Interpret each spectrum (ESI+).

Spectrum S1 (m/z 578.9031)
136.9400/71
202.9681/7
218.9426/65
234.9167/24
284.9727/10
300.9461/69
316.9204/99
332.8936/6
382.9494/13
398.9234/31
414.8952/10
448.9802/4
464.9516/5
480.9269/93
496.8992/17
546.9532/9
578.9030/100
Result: Reads as inorganic or metal-containing ion. Confidence 0.80. Retention time: 0.4 min.

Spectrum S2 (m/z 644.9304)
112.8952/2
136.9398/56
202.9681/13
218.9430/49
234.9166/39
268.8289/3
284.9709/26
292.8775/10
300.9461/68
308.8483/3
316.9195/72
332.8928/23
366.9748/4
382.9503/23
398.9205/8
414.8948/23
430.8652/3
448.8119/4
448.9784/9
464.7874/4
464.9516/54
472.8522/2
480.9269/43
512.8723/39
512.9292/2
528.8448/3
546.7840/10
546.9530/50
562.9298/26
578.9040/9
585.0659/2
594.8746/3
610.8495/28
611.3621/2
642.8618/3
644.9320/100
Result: Reads as inorganic or metal-containing ion. Confidence 0.80. Retention time: 0.4 min.

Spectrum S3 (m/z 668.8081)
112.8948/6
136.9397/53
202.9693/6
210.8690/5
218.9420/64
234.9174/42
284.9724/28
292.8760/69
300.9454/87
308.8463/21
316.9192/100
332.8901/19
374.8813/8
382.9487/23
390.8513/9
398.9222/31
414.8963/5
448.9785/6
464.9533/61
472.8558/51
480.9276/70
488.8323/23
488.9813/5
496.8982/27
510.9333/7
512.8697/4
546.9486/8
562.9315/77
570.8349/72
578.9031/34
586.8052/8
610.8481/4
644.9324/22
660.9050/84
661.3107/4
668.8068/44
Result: Reads as inorganic or metal-containing ion. Confidence 0.80. Retention time: 0.4 min.

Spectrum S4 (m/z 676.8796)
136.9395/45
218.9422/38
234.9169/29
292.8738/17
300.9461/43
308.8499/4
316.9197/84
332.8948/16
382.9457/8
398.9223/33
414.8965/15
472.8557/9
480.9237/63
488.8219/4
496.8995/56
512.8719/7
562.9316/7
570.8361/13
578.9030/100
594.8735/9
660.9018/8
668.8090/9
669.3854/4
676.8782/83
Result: Reads as inorganic or metal-containing ion. Confidence 0.80. Retention time: 0.4 min.

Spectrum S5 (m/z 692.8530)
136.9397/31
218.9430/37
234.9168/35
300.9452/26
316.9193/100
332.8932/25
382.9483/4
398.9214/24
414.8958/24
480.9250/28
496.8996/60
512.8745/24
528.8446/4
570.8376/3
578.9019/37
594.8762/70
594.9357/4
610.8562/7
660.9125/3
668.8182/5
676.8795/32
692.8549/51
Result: Reads as inorganic or metal-containing ion. Confidence 0.80. Retention time: 0.4 min.

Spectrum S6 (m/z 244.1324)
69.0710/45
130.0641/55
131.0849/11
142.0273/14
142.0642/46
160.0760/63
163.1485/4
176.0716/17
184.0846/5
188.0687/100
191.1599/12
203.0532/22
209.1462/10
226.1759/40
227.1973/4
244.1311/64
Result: Neutral losses: C4H8 to 188.0687. Small ions: 69.0710 C5H9+. Retention time: 0.4 min.

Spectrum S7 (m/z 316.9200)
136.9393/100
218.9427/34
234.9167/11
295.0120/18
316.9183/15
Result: Likely salt cluster ion: C4H9O8PNaK2+. Confidence 0.97. Retention time: 0.5 min.

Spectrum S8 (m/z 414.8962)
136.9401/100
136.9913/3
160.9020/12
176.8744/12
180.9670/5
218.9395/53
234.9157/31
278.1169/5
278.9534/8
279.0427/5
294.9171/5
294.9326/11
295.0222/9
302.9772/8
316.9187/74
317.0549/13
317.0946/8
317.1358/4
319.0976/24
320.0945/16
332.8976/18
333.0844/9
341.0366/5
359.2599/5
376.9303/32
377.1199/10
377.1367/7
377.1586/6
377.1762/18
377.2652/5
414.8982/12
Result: Reads as inorganic or metal-containing ion. A better scan would help confirm this. Confidence 0.66. Retention time: 0.5 min.

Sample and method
Organism or sample type: Mus musculus
Preparation in this study: Plasma from 10-month-old offspring analysed by untargeted QTOF LC-MS; pooled plasma, experiment pool and lipid standard runs included.
Sample metadata: time: 10 months; material: plasma; treatment: maternal Mediterranean high-fat diet, no BPA
Project: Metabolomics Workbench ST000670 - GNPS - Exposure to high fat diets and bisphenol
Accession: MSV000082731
